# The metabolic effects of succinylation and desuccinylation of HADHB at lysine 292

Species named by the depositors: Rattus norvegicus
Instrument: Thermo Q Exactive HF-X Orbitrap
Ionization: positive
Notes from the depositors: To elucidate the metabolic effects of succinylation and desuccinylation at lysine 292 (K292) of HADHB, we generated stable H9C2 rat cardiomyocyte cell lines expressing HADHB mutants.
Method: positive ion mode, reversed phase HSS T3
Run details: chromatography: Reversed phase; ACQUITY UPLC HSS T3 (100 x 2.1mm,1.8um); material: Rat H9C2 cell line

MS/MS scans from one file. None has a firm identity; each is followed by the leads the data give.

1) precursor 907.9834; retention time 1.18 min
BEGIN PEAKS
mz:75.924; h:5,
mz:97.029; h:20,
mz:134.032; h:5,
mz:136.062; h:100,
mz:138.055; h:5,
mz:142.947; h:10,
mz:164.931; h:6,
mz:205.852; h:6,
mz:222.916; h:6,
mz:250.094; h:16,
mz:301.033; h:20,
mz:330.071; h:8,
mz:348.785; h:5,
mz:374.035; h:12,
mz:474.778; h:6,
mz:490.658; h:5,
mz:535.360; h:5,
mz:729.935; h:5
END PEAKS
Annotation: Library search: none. No formula scored well. By mass alone: 138.055 C7H8NO2+, 97.029 C5H5O2+.

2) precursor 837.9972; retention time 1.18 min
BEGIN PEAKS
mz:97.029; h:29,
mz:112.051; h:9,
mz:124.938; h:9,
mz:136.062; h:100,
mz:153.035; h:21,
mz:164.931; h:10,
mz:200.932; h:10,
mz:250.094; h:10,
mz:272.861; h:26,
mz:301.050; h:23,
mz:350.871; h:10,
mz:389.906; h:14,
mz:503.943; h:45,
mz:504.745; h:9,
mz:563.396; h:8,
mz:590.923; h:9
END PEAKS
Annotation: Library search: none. No formula scored well. By mass alone: 136.062 C5H6N5+, 97.029 C5H5O2+. Possible markers: 136.062 (protonated adenine).

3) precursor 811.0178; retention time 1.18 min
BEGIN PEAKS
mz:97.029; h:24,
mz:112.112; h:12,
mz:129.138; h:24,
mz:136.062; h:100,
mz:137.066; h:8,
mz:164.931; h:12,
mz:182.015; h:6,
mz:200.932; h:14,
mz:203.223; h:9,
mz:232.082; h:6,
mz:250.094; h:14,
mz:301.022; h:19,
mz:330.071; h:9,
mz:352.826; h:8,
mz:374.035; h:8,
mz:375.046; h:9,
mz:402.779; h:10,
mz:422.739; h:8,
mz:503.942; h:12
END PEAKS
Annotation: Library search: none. No formula scored well. By mass alone: 129.138 C7H17N2+, 112.112 C7H14N+, 97.029 C5H5O2+.

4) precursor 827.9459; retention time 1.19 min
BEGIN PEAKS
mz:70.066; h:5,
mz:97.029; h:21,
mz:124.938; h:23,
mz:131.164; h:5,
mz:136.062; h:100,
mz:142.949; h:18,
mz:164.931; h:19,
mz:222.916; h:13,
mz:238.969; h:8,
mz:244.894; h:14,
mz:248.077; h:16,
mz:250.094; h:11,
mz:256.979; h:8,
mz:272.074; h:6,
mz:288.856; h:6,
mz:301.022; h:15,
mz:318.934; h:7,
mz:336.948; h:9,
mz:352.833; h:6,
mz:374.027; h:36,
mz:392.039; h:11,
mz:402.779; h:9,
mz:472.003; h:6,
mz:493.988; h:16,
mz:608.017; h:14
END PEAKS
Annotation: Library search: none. No formula scored well. By mass alone: 136.062 C5H6N5+, 97.029 C5H5O2+. Possible markers: 136.062 (protonated adenine).

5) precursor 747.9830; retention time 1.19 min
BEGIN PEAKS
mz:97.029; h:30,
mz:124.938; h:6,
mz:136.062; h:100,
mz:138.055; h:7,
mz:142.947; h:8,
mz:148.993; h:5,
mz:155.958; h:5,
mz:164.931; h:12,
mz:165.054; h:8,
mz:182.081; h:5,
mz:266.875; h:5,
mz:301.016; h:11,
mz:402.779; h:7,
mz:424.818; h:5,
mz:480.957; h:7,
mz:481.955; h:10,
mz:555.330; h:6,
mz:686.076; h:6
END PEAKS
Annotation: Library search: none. No formula scored well. By mass alone: 138.055 C7H8NO2+, 136.062 C5H6N5+, 97.029 C5H5O2+. Possible markers: 136.062 (protonated adenine).

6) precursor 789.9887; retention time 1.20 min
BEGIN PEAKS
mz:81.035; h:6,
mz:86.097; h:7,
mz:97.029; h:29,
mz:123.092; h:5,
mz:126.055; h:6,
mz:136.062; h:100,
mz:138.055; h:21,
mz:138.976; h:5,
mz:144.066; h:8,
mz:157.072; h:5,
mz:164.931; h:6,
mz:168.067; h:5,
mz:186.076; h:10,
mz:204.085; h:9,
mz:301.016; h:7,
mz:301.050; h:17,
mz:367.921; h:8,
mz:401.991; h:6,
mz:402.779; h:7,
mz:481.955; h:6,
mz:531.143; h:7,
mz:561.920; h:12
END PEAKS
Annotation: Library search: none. No formula scored well. By mass alone: 144.066 C6H10NO3+, 138.055 C7H8NO2+, 123.092 C7H11N2+, 97.029 C5H5O2+, 86.097 C5H12N+.

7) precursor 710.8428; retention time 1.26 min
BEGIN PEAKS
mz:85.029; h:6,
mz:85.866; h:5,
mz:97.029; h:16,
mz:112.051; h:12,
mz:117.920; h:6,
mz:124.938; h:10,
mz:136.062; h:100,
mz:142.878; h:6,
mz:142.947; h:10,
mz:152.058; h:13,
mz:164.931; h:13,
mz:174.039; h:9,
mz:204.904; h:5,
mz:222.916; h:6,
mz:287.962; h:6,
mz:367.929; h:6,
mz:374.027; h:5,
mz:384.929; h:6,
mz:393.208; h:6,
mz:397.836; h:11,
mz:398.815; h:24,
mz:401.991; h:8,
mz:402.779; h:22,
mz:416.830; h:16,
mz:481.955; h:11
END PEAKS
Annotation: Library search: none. No formula scored well. By mass alone: 136.062 C5H6N5+, 97.029 C5H5O2+, 85.029 C4H5O2+. Possible markers: 136.062 (protonated adenine).

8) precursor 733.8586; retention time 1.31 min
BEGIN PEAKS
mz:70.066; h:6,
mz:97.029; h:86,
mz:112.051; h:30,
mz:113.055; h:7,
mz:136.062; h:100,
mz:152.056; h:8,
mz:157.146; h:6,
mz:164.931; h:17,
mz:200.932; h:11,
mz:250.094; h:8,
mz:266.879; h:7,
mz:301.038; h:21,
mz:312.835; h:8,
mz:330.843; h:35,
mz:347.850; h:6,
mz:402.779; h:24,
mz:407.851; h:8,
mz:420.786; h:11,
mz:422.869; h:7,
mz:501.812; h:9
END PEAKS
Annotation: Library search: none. No formula scored well. By mass alone: 112.051 C4H6N3O+, 97.029 C5H5O2+, 70.066 C4H8N+.

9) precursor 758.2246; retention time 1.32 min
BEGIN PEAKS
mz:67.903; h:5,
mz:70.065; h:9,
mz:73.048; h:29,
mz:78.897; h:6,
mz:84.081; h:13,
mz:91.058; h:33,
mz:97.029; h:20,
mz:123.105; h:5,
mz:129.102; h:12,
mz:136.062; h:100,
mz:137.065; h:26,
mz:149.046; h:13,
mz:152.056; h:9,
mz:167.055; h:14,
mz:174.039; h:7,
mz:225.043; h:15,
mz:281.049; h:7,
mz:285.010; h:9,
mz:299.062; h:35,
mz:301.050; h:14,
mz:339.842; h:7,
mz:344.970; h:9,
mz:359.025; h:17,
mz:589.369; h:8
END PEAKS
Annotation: Reads as siloxane background ion.

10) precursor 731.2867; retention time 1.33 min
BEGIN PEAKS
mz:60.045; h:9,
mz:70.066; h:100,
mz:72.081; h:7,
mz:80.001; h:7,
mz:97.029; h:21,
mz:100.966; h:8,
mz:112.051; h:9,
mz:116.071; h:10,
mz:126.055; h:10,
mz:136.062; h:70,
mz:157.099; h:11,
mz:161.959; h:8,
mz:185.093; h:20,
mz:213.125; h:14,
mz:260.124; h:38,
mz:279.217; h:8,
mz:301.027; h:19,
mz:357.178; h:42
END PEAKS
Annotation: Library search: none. No formula scored well. By mass alone: 136.062 C5H6N5+, 116.071 C5H10NO2+, 97.029 C5H5O2+, 72.081 C4H10N+, 70.066 C4H8N+, 60.045 C2H6NO+. Possible markers: 136.062 (protonated adenine), 70.066 (proline immonium).

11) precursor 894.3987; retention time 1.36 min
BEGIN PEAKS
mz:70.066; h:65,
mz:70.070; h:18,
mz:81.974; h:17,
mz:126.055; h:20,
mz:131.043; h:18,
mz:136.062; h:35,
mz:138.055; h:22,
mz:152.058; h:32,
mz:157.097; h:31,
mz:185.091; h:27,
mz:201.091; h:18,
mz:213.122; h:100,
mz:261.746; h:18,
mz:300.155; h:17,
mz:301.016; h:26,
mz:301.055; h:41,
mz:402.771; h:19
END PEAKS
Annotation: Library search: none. No formula scored well. By mass alone: 138.055 C7H8NO2+, 70.066 C4H8N+. Possible markers: 70.066 (proline immonium).

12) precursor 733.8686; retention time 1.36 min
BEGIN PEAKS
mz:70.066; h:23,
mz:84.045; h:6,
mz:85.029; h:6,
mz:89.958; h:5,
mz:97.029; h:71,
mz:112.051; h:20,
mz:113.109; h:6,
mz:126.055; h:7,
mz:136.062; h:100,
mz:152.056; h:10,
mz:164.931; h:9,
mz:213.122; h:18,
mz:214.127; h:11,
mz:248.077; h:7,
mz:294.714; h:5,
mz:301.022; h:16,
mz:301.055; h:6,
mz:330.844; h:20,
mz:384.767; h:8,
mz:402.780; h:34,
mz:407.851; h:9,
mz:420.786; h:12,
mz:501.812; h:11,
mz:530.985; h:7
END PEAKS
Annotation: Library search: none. No formula scored well. By mass alone: 97.029 C5H5O2+, 85.029 C4H5O2+, 70.066 C4H8N+. Possible markers: 70.066 (proline immonium).

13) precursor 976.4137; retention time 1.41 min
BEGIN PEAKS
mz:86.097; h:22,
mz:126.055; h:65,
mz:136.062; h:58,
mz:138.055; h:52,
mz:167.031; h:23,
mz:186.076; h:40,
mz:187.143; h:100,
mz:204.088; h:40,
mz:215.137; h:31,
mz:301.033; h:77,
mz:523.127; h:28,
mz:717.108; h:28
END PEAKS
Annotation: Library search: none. No formula scored well. By mass alone: 138.055 C7H8NO2+, 86.097 C5H12N+. Possible markers: 86.097 (leucine or isoleucine immonium).

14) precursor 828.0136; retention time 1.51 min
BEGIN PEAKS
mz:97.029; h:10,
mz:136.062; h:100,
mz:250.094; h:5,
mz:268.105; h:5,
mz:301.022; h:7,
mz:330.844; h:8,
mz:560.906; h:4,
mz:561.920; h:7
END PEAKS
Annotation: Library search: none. No formula scored well. By mass alone: 136.062 C5H6N5+, 97.029 C5H5O2+. Possible markers: 136.062 (protonated adenine).

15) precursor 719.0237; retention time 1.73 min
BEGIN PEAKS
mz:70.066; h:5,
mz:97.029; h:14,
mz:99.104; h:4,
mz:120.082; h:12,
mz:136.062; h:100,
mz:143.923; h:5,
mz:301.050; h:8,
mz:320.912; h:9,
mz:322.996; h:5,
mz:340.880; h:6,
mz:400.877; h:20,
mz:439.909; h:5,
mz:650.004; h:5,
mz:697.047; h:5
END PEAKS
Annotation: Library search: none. No formula scored well. By mass alone: 136.062 C5H6N5+, 97.029 C5H5O2+. Possible markers: 136.062 (protonated adenine).

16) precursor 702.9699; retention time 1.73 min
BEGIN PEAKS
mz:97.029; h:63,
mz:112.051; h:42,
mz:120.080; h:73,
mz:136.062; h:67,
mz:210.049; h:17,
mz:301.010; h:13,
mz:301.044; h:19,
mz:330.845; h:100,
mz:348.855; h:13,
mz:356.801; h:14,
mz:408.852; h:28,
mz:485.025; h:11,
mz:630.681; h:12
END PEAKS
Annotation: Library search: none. No formula scored well. By mass alone: 97.029 C5H5O2+.

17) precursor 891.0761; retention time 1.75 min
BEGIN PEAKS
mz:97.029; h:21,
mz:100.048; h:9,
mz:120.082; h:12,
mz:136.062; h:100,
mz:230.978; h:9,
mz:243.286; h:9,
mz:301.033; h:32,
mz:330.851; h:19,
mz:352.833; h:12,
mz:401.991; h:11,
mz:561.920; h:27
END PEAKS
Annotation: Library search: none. No formula scored well. By mass alone: 97.029 C5H5O2+.

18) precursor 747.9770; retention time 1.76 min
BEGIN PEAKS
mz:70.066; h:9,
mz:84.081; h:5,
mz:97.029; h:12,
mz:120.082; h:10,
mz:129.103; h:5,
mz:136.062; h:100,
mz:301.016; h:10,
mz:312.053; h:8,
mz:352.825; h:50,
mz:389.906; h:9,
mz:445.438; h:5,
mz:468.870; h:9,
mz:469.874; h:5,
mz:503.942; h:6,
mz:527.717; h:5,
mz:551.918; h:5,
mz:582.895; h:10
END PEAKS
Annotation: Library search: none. No formula scored well. By mass alone: 97.029 C5H5O2+, 84.081 C5H10N+, 70.066 C4H8N+.

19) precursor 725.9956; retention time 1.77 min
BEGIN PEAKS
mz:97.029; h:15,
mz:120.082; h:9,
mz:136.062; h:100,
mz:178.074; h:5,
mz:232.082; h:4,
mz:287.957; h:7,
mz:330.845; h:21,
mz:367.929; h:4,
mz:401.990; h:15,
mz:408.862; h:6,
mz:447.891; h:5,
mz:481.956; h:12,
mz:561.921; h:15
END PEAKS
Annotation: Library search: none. No formula scored well. By mass alone: 136.062 C5H6N5+, 97.029 C5H5O2+. Possible markers: 136.062 (protonated adenine).
